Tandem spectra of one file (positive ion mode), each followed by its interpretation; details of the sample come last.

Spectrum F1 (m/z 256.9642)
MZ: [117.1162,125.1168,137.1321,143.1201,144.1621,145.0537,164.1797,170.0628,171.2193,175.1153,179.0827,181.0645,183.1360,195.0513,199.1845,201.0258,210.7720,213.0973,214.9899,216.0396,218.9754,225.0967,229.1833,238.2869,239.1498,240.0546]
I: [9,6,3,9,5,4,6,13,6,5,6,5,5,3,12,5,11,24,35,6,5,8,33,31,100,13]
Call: Likely inorganic or metal-containing ion. This scan alone may not settle the call. Estimated probability 0.78. RT 109 s.

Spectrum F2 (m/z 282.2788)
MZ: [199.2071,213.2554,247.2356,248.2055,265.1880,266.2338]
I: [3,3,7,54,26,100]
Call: Ion formula probably C18H36NO+. This scan alone may not settle the call. Some main peaks are unassigned, so the spectrum may be mixed. RT 123 s.

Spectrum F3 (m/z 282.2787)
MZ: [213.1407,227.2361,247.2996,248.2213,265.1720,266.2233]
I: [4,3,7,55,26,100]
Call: Ion formula probably C18H36NO+. Some main peaks are unassigned, so the spectrum may be mixed. RT 112 s.

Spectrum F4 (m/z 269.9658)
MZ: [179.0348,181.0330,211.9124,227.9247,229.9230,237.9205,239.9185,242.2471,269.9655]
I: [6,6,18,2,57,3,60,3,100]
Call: Likely inorganic or metal-containing ion. Estimated probability 0.80. RT 100 s.

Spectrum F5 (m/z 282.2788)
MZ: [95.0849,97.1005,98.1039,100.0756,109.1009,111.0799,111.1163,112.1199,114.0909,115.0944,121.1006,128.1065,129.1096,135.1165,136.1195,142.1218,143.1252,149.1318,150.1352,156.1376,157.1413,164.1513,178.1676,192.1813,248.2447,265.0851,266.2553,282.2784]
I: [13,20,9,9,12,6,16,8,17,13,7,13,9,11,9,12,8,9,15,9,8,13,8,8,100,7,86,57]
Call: Ion formula C18H36NO+; adduct and structure open. Some main peaks are unassigned, so the spectrum may be mixed. RT 122 s.

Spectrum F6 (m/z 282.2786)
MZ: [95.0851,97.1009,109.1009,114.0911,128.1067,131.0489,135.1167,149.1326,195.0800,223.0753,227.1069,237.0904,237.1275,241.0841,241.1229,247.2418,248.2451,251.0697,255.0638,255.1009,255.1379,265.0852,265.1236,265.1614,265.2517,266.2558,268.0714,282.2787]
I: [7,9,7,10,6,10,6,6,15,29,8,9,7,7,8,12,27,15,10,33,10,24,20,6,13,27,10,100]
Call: Neutral losses: NH3 to 265.2517, H2O + NH3 to 247.2418. Small ions: 128.1067 C7H14NO+, 114.0911 C6H12NO+, 109.1009 C8H13+, 97.1009 C7H13+, 95.0851 C7H11+. RT 136 s.

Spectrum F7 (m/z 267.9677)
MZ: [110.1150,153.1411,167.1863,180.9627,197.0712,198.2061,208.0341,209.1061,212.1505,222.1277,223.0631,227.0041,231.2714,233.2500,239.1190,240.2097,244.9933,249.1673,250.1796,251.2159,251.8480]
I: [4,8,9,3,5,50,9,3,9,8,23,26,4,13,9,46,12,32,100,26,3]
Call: Likely inorganic or metal-containing ion. This scan alone may not settle the call. Estimated probability 0.78. RT 113 s.

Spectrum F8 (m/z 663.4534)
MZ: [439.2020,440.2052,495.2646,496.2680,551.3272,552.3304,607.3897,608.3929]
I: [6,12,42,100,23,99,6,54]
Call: Ion formula C42H64O4P+; adduct and structure open. Some main peaks are unassigned, so the spectrum may be mixed. RT 102 s.

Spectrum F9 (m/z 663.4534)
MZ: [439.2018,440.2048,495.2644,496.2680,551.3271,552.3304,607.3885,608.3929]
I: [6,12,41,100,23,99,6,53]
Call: Ion formula C42H64O4P+; adduct and structure open. Some main peaks are unassigned, so the spectrum may be mixed. RT 114 s.

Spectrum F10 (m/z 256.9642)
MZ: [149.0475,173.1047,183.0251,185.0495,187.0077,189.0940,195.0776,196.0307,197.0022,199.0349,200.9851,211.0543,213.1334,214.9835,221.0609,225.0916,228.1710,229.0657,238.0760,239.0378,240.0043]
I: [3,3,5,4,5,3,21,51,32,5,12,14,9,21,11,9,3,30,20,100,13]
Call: Likely inorganic or metal-containing ion. This scan alone may not settle the call. Estimated probability 0.78. RT 138 s.

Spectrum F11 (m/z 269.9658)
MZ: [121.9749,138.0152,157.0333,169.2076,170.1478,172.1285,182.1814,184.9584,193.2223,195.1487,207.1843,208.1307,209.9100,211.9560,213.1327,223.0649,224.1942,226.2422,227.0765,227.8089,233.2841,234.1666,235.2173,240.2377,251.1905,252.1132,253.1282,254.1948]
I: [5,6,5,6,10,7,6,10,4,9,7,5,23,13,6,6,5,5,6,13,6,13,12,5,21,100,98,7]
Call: Likely inorganic or metal-containing ion. This scan alone may not settle the call. Estimated probability 0.78. RT 101 s.

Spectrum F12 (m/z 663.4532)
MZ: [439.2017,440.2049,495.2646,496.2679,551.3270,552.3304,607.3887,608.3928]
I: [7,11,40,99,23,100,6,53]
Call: Ion formula C42H64O4P+; adduct and structure open. Some main peaks are unassigned, so the spectrum may be mixed. RT 127 s.

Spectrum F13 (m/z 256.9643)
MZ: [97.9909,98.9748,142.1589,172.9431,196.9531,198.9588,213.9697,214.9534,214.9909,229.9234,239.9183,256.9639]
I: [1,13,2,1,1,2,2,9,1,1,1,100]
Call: Likely inorganic or metal-containing ion. Estimated probability 0.80. RT 120 s.

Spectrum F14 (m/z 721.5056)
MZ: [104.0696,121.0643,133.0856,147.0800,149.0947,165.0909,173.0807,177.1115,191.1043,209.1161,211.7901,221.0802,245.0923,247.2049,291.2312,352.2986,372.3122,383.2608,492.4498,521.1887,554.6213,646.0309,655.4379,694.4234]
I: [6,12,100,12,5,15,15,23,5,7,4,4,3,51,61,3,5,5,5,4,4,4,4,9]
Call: Small ions: 165.0909 C10H13O2+, 133.0856 C6H13O3+, 121.0643 C8H9O+, 104.0696 C4H10NO2+. Commonly read as 133.0856 (polyethylene glycol unit), though other structures fit. RT 131 s.

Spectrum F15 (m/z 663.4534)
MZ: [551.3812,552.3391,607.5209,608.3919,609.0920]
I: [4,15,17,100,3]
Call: Ion formula C42H64O4P+; adduct and structure open. This scan alone may not settle the call. Some main peaks are unassigned, so the spectrum may be mixed. RT 116 s.

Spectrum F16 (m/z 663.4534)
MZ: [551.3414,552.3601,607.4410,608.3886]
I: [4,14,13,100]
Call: Ion formula C42H64O4P+; adduct and structure open. This scan alone may not settle the call. Some main peaks are unassigned, so the spectrum may be mixed. RT 103 s.

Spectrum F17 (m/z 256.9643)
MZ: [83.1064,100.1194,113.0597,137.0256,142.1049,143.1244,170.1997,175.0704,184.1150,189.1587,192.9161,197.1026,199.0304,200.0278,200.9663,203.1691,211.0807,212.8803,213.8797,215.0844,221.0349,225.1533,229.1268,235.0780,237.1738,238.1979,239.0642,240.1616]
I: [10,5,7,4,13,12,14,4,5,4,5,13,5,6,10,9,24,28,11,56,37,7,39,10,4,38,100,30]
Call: Likely inorganic or metal-containing ion. This scan alone may not settle the call. Estimated probability 0.78. RT 122 s.

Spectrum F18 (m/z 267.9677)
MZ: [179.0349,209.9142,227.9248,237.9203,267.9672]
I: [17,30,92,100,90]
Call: Likely inorganic or metal-containing ion. Estimated probability 0.80. RT 112 s.

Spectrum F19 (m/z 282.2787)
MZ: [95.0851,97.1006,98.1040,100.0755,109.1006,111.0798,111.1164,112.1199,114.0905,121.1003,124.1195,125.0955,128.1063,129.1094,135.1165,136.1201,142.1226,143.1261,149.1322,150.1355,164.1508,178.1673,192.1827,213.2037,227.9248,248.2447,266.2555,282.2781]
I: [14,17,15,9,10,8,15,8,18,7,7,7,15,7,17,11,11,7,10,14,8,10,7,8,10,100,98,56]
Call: Ion formula C18H36NO+; adduct and structure open. Some main peaks are unassigned, so the spectrum may be mixed. RT 111 s.

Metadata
Source given for the study: soil microbial community
Instrument: LTQ Orbitrap Velos Pro
Preparation in this study: Soil extracted with MPLEx (chloroform/methanol/water); lipid layer analysed by reversed-phase LC-MS/MS (CSH C18, 34 min gradient) on an LTQ Orbitrap Velos Pro, positive mode, HCD and CID.
Study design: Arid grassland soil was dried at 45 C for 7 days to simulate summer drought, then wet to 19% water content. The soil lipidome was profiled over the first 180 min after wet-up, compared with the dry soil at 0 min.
Material: arid grassland soil
Time: 90 min after wet-up
Treatment: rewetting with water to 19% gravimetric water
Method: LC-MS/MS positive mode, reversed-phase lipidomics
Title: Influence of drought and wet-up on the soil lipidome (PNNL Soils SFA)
Keywords: soil lipidomics, drought, wet-up
